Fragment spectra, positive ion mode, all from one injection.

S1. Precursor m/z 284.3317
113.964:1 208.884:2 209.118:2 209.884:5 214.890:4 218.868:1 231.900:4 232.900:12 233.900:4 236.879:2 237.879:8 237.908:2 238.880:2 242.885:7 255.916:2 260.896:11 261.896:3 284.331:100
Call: Tentative composition C19H42N+. This spectrum alone may not be enough to confirm it. RT = 13.1 min

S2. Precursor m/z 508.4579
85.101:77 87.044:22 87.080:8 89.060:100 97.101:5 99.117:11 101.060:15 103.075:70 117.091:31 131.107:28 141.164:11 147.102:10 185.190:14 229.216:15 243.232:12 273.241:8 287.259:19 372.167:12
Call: By mass alone: 131.107 C7H15O2+, 117.091 C6H13O2+, 103.075 C5H11O2+, 89.060 C4H9O2+, 85.101 C6H13+. Possible markers: 89.060 (polyethylene glycol unit). RT = 12.9 min

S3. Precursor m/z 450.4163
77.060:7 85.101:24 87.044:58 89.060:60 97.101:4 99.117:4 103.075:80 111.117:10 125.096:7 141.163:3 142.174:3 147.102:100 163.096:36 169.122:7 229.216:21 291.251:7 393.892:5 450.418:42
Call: By mass alone: 147.102 C7H15O3+, 103.075 C5H11O2+, 89.060 C4H9O2+, 87.044 C4H7O2+, 85.101 C6H13+. Possible markers: 89.060 (polyethylene glycol unit). RT = 12.5 min

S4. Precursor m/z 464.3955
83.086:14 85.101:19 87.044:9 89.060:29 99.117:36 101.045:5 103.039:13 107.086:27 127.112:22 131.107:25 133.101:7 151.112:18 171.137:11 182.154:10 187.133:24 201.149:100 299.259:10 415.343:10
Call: Ranked ion formulas (unconfirmed): C25H54NO6+ (93% of fragment height). Top candidate: [M+NH4]+ of C25H50O6. If C25H54NO6+: fragments: 201.149 C11H21O3+, 131.107 C7H15O2+, 107.086 C8H11+, 99.117 C7H15+. RT = 12.0 min

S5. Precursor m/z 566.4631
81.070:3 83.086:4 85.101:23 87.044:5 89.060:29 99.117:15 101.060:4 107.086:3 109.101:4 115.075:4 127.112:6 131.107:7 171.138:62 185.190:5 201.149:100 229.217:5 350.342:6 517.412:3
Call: By mass alone: 171.138 C10H19O2+, 131.107 C7H15O2+, 99.117 C7H15+, 89.060 C4H9O2+, 85.101 C6H13+. Possible markers: 89.060 (polyethylene glycol unit). Ranked ion formulas (unconfirmed): C30H64NO8+ (96% of fragment height). Top candidate: [M+NH4]+ of C30H60O8. RT = 12.1 min

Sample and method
Source given for the study: environmental samples
Mass spectrometer: Q Exactive
Preparation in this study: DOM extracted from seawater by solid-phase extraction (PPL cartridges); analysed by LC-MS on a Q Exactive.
Extract: solid-phase extraction (PPL)
Material: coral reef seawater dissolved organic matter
Setting: coral reef
Method: Q Exactive LC-MS
Data set: DOM - Curacao Coral Reef
Tags: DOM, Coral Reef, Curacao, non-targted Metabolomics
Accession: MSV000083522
